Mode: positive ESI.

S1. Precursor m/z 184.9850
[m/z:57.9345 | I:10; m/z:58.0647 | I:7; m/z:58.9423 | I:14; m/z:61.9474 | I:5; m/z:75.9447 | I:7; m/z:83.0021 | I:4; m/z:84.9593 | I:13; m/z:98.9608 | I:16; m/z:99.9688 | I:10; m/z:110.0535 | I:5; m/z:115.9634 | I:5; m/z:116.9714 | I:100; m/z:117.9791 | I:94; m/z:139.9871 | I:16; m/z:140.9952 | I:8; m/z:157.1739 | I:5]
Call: Likely inorganic or metal-containing ion. Retention time: 11.8 min. Energy setting: 35.

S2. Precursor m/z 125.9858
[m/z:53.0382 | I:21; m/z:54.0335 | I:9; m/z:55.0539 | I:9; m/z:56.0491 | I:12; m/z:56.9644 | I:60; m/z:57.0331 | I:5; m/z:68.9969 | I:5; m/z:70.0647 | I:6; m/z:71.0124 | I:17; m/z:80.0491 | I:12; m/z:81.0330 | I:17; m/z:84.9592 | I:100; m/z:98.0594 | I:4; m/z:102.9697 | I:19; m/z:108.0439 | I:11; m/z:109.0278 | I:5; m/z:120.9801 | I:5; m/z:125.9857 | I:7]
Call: Likely calcium adduct ion: CaC3H4NO2+. The spectrum may be mixed. Retention time: 11.8 min. Energy setting: 35.

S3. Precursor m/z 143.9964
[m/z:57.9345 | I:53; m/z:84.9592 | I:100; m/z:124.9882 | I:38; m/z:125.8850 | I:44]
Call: Likely inorganic or metal-containing ion. Retention time: 11.8 min. Energy setting: 35.

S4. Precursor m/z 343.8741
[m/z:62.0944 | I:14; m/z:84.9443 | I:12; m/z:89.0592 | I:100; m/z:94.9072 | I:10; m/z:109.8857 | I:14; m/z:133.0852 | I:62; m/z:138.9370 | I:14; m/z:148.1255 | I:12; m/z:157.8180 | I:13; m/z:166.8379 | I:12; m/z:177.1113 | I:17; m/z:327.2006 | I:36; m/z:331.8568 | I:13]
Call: Not annotated. The spectrum may be mixed. Retention time: 11.8 min. Energy setting: 35.

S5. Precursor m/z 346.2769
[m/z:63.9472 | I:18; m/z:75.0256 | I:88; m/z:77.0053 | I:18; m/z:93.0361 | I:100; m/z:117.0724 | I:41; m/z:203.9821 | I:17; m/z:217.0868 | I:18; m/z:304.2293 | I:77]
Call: Candidate ion formulas, none certain: C19H40NO2S+ 0.09. Precursor loses C3H6 to 304.2293. Retention time: 11.8 min. Energy setting: 35.

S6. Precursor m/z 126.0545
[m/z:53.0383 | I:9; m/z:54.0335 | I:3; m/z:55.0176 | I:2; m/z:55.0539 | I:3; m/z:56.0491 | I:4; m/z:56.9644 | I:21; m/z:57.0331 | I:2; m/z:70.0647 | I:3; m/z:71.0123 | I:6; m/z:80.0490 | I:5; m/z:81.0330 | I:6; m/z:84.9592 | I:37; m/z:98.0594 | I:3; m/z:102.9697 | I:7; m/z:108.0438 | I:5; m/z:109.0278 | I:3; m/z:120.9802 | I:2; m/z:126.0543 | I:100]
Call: Likely formula C6H7NO2 ([M+H]+, ion C6H8NO2+). Retention time: 11.8 min. Energy setting: 35.

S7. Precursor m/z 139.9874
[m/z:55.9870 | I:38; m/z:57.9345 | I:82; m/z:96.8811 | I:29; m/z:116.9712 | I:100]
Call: Likely inorganic or metal-containing ion. Retention time: 11.8 min. Energy setting: 35.

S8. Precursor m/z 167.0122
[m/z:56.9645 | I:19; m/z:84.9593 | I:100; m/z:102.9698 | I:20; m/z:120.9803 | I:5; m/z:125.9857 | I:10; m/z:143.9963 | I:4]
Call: Likely inorganic or metal-containing ion. Retention time: 11.8 min. Energy setting: 35.

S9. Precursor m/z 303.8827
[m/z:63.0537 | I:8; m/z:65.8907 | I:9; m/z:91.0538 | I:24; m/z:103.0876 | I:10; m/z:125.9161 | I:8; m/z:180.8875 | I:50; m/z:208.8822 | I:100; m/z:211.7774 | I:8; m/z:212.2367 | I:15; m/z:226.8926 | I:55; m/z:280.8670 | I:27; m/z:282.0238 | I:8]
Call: Likely inorganic or metal-containing ion. Retention time: 11.8 min. Energy setting: 35.

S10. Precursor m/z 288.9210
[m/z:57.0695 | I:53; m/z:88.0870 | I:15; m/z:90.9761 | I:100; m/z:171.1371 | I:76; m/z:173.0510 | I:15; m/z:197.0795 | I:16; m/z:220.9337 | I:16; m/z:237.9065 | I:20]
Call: Not annotated. Retention time: 11.8 min. Energy setting: 35.

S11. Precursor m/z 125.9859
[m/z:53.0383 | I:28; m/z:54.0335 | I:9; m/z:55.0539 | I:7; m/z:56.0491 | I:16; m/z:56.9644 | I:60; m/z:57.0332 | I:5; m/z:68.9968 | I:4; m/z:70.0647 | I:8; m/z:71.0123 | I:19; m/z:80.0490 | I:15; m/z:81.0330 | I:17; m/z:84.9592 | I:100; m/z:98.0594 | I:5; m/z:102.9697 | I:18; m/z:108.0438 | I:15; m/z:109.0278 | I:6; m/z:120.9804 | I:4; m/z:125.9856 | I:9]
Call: Likely calcium adduct ion: CaC3H4NO2+. The spectrum may be mixed. Retention time: 11.8 min. Energy setting: 35.

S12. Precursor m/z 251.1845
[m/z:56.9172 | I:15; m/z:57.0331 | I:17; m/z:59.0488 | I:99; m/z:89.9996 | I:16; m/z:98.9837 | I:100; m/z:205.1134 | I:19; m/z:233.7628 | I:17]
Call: Best ion formula, uncertain: C12H27O5+. A better scan would help confirm this. Some main peaks are unassigned, so the spectrum may be mixed. Retention time: 11.8 min. Energy setting: 35.

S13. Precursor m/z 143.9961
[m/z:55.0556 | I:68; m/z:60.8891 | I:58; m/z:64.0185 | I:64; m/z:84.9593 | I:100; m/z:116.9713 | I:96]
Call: Likely inorganic or metal-containing ion. Retention time: 11.8 min. Energy setting: 35.

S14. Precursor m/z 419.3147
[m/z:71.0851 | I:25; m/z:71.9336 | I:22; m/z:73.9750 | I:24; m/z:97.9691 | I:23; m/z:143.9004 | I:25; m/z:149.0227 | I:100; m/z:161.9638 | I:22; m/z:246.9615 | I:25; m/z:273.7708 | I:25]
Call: [M+H]+ of C26H42O4; a weak lead is Diisononyl phthalate, CC(C)CCCCCCOC(=O)c1ccccc1C(=O)OCCCCCCC(C)C or something close to it. Some main peaks are unassigned, so the spectrum may be mixed. Retention time: 11.8 min. Energy setting: 35.

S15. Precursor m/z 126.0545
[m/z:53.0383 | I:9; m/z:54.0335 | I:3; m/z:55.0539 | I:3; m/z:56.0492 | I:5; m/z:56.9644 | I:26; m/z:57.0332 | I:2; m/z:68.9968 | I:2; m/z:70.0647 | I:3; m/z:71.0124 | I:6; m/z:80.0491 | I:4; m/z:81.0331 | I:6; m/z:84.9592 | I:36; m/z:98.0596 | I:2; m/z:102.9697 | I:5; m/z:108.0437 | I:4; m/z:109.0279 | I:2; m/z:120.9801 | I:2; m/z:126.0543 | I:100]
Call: Likely formula C6H7NO2 ([M+H]+, ion C6H8NO2+). Retention time: 11.9 min. Energy setting: 35.

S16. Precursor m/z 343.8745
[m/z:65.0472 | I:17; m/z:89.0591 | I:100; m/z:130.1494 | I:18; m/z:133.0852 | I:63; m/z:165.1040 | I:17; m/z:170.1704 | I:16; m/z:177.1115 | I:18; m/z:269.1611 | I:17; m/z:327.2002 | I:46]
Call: No confident match or formula. The spectrum may be mixed. Retention time: 11.9 min. Energy setting: 35.

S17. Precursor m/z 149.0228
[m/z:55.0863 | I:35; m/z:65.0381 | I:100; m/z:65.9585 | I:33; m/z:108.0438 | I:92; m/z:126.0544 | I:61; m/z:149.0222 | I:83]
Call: Ion formula C8H5O3+; adduct and structure open. May be an in-source fragment. The spectrum may be mixed. Retention time: 11.9 min. Energy setting: 35.

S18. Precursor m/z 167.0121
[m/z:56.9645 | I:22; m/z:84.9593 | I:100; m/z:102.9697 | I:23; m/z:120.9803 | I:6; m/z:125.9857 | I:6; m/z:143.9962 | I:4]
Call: Likely calcium adduct ion: CaC5H7N2O2+. Retention time: 11.9 min. Energy setting: 35.

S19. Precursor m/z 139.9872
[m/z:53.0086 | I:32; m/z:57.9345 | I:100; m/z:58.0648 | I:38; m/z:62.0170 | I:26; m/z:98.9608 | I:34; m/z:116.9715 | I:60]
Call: Likely inorganic or metal-containing ion. A better scan would help confirm this. Retention time: 11.9 min. Energy setting: 35.

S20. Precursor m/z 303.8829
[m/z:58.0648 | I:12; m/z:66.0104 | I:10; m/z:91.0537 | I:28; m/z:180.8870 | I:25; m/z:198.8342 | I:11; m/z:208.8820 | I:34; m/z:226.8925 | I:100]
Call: Likely inorganic or metal-containing ion. Retention time: 11.9 min. Energy setting: 35.

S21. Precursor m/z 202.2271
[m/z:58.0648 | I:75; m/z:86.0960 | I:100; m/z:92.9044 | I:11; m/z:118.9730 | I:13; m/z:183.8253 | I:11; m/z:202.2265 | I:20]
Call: Likely formula C11H27N3 ([M+H]+, ion C11H28N3+). Class: Organonitrogen compounds. The spectrum may be mixed. Retention time: 11.9 min. Energy setting: 35.
Candidates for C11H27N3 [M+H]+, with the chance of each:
  2,6,10-Trimethyl-2,6,10-triazaundecane, CN(C)CCCN(C)CCCN(C)C: 43%
  N-ethyl-n-[3-(propylamino)propyl]propane-1,3-diamine, CCCNCCCNCCCNCC: 5%
  N'-[3-(dimethylamino)propyl]-N'-methylpentane-1,5-diamine, CN(C)CCCN(C)CCCCCN: 3%
  not listed: 49%
Peak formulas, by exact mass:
  202.2265 C11H28N3+ precursor
  86.0960 C5H12N+
  58.0648 C3H8N+

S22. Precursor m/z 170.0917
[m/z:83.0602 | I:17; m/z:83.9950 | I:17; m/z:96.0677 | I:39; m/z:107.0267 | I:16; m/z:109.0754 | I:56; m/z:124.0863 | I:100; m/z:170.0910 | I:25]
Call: Likely 1-Methyl-L-histidine, Cn1cnc(CC(N)C(=O)O)c1 (C7H11N3O2, [M+H]+). Class: Carboxylic acids and derivatives. Retention time: 11.9 min. Energy setting: 35.
Candidates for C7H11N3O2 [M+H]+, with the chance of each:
  1-Methyl-L-histidine, Cn1cnc(CC(N)C(=O)O)c1: 76%
  3-methylhistidine, Cn1cncc1CC(N)C(=O)O: 4%
  not listed: 20%
Peak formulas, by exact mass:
  170.0910 C7H12N3O2+ precursor
  124.0863 C6H10N3+
  109.0754 C6H9N2+
  83.9950 C2N2O2+•
  83.0602 C4H7N2+ (piece *c1cn(C)cn1)

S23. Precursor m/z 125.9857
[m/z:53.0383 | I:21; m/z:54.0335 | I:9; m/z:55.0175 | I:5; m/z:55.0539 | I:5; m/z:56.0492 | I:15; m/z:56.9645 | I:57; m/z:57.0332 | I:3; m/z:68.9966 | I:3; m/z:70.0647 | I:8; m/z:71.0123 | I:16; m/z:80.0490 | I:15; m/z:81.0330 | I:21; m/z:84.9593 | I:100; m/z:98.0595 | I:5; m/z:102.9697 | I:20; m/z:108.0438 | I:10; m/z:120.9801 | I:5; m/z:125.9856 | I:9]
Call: Likely calcium adduct ion: CaC3H4NO2+. The spectrum may be mixed. Retention time: 11.9 min. Energy setting: 35.

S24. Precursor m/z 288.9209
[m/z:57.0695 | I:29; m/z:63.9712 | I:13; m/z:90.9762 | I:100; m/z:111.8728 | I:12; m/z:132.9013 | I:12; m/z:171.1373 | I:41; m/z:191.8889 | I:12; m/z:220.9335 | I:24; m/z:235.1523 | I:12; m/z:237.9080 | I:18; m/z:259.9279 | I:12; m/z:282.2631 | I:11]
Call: Not annotated. Retention time: 11.9 min. Energy setting: 35.

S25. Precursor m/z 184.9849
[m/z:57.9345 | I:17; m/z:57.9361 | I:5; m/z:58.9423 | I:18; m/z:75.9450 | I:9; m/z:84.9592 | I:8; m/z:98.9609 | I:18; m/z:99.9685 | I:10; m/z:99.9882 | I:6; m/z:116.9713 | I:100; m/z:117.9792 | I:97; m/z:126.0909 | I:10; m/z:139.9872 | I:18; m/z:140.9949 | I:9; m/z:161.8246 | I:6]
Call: Likely inorganic or metal-containing ion. Retention time: 11.9 min. Energy setting: 35.

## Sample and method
Species: Homo sapiens
Acquired on: Obitrap ID-X Tribrid
Material: tibial bone
Decomposition stage: Fresh
Clinical group: deceased body donor
Time: 2-10 days (fresh, pre-placement)
Method: HILIC, positive ESI, metabolomics
Title: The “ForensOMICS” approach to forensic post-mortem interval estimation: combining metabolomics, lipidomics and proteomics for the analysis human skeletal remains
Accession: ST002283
